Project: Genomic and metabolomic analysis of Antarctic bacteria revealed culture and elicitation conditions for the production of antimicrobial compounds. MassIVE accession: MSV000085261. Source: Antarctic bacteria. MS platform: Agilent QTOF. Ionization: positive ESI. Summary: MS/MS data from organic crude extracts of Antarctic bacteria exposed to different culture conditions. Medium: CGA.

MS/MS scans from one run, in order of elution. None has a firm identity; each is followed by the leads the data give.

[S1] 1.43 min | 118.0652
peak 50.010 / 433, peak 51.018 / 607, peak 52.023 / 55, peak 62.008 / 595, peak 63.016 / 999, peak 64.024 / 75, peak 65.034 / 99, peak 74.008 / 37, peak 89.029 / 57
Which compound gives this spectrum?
Tentative composition C8H8N+. Much of the strong signal is not assigned to this ion.

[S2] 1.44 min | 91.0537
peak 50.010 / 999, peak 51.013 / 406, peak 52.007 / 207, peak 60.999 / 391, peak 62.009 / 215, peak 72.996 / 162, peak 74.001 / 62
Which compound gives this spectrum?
Tentative composition C7H7+. A better scan would help confirm this. Much of the strong signal is not assigned to this ion.

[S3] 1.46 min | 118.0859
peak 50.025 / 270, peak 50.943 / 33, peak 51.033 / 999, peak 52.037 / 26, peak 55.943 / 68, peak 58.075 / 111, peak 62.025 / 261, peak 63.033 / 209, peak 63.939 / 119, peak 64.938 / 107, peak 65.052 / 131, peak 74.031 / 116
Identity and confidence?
Ion formula C5H12NO2+; adduct and structure open. Much of the strong signal is not assigned to this ion.

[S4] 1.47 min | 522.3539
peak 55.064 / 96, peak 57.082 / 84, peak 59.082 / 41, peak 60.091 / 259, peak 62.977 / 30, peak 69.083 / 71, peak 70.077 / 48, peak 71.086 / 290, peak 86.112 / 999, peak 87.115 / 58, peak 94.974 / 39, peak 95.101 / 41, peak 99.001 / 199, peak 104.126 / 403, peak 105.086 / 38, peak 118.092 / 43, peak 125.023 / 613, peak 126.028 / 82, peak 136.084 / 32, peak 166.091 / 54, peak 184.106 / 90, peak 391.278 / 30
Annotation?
Ion formula C26H53NO7P+; adduct and structure open. A better scan would help confirm this. Much of the strong signal is not assigned to this ion.

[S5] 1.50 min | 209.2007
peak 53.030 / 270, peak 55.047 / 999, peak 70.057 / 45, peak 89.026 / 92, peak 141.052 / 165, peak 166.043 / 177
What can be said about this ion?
Tentative composition C13H25N2+. A better scan would help confirm this. Much of the strong signal is not assigned to this ion.

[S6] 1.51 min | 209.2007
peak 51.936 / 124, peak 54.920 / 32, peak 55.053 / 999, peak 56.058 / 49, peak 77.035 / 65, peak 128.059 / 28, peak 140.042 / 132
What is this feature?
Ion formula C13H25N2+; adduct and structure open. A better scan would help confirm this. Estimated probability 0.96.
Fragment ions: 55.053: C4H7+

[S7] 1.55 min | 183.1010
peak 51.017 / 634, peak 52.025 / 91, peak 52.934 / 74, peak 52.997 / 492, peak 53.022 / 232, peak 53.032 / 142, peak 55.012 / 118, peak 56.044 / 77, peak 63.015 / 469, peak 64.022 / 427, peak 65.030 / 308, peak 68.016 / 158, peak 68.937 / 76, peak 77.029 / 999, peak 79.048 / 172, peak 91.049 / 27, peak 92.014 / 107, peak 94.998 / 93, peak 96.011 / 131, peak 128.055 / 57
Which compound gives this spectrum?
Ion formula C10H15O3+; adduct and structure open. A better scan would help confirm this. Much of the strong signal is not assigned to this ion.

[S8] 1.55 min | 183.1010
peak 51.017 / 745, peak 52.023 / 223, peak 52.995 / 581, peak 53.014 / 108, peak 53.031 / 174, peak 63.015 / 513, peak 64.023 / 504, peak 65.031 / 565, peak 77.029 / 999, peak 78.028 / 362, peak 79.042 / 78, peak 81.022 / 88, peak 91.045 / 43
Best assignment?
Tentative composition C10H15O3+. A better scan would help confirm this. Much of the strong signal is not assigned to this ion.

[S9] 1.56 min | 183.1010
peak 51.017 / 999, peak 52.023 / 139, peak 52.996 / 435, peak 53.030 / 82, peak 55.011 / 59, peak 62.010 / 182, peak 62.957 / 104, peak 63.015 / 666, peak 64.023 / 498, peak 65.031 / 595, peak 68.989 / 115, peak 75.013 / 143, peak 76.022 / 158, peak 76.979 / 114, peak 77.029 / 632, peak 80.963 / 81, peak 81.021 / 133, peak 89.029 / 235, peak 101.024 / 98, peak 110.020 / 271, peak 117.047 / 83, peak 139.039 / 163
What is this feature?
Tentative composition C10H15O3+. A better scan would help confirm this. Much of the strong signal is not assigned to this ion.

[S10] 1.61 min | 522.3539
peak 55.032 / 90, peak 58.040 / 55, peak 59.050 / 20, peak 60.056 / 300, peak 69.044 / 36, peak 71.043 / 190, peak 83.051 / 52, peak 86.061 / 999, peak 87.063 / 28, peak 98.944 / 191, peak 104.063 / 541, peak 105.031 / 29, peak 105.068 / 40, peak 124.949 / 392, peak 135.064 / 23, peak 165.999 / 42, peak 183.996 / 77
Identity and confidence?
Ion formula C26H53NO7P+; adduct and structure open. A better scan would help confirm this. Estimated probability 0.97.
Fragment ions: 86.061: C4H8NO+

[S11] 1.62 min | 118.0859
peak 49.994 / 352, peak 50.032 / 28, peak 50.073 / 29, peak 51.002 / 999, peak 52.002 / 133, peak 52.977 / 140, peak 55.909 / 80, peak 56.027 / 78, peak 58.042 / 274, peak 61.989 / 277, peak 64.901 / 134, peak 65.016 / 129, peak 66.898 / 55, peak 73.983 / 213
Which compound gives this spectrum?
Ion formula C5H12NO2+; adduct and structure open. A better scan would help confirm this. Much of the strong signal is not assigned to this ion.

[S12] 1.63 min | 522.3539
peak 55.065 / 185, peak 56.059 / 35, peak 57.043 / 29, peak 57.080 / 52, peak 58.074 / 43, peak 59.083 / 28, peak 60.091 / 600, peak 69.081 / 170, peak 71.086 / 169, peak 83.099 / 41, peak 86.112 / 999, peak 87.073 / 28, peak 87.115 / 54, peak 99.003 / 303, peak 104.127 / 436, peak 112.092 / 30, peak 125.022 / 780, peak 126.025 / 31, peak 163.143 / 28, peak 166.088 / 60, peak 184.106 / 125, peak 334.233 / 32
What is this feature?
Ion formula C26H53NO7P+; adduct and structure open. A better scan would help confirm this. Much of the strong signal is not assigned to this ion.

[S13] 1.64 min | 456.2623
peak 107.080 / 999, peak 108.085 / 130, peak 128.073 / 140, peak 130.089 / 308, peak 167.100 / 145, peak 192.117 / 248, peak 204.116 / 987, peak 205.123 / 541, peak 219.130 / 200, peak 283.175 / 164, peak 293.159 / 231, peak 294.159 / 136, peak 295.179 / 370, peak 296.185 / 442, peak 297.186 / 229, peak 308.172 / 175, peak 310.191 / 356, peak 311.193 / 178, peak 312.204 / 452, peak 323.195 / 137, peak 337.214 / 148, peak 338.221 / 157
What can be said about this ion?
Small ions: 107.080 C3H11N2O2+.

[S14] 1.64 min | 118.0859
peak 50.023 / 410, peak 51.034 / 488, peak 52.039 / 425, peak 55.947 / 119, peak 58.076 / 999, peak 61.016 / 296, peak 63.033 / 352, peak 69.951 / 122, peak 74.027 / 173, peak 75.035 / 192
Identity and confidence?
Ion formula C5H12NO2+; adduct and structure open.

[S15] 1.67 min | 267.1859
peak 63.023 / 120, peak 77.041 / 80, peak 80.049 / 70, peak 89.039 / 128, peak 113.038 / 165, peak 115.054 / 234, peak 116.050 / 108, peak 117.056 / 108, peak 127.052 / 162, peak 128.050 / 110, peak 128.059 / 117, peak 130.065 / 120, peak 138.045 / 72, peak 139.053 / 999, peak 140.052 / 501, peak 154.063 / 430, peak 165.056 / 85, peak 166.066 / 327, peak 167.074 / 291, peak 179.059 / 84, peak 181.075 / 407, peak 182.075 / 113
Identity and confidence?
Probably not a sample metabolite as such: calcium adduct ion, CaC14H29NO+. Estimated probability 0.55.
